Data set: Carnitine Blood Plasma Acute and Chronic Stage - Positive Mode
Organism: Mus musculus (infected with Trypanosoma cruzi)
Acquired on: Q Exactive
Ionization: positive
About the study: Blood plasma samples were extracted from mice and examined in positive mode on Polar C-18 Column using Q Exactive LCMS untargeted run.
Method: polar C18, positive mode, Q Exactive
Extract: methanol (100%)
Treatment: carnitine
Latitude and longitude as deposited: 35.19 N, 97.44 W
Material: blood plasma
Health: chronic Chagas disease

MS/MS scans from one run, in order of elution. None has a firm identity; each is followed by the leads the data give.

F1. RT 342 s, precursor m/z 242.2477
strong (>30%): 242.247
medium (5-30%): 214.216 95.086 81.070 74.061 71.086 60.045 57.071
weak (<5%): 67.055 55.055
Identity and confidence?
C15H32NO+; most likely C15H31NO as [M+H]+. No structure assigned.
Peak assignments: m/z 242.247 C15H32NO+ precursor; m/z 214.216 C13H28NO+ loss of C2H4; m/z 95.086 C7H11+; m/z 81.070 C6H9+; m/z 74.061 C3H8NO+; m/z 71.086 C5H11+; m/z 67.055 C5H7+; m/z 60.045 C2H6NO+; m/z 57.071 C4H9+; m/z 55.055 C4H7+

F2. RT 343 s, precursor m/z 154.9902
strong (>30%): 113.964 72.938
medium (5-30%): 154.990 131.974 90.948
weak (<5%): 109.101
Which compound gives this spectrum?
Likely inorganic or metal-containing ion.

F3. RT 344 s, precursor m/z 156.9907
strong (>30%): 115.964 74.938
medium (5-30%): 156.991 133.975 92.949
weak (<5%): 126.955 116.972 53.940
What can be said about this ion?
Likely inorganic or metal-containing ion.

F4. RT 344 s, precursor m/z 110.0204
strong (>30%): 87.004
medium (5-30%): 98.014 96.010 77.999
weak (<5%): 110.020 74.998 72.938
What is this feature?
Reads as magnesium adduct ion (MgC2H4N3O+). This scan alone may not settle the call.

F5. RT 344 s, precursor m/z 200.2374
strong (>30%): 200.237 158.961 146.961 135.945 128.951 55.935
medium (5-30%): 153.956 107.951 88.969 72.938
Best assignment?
Tentative composition C13H30N+. This spectrum alone may not be enough to confirm it. Much of the strong signal is not assigned to this ion.

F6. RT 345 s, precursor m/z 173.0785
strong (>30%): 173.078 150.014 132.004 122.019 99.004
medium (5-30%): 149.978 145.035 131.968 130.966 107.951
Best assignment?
Ion formula C6H14NaO4+; adduct and structure open. Another ion of the same compound would help confirm this. Much of the strong signal is not assigned to this ion.

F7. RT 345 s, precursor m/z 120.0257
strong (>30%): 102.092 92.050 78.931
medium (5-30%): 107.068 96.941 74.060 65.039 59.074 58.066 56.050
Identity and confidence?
No annotation.

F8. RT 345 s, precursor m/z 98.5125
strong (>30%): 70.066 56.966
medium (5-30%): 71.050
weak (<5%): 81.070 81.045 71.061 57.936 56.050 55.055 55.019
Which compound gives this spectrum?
Not annotated.

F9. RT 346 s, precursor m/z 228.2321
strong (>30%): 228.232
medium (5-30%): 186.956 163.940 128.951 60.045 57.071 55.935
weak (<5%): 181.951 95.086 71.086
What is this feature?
C14H30NO+; most likely C14H29NO as [M+H]+. No structure assigned.
Candidates for C14H29NO [M+H]+, with the chance of each: N-dodecylacetamide, CCCCCCCCCCCCNC(C)=O: 0.16; CC(=O)NCCCCCCCCCC(C)C (in silico): 0.04; none of these: 0.80
Peak assignments: m/z 228.232 C14H30NO+ precursor; m/z 95.086 C7H11+; m/z 71.086 C5H11+; m/z 60.045 C2H6NO+; m/z 57.071 C4H9+

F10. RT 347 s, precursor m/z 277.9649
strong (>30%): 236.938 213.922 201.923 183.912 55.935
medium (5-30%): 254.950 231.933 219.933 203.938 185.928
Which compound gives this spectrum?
Likely inorganic or metal-containing ion.

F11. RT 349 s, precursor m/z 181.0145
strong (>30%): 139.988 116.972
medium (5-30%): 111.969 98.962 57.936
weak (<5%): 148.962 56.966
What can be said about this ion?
Likely inorganic or metal-containing ion.

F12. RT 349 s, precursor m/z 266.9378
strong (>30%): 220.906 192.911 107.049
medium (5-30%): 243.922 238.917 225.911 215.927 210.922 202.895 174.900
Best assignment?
Likely inorganic or metal-containing ion.

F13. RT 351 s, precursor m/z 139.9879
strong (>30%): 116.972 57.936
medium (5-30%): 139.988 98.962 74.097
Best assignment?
Likely inorganic or metal-containing ion. This scan alone may not settle the call.

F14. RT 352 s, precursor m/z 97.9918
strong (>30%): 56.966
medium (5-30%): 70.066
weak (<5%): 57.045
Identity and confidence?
Likely inorganic or metal-containing ion.

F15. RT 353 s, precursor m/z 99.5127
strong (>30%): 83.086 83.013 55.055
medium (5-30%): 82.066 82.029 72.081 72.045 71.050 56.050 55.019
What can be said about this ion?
Unassigned.
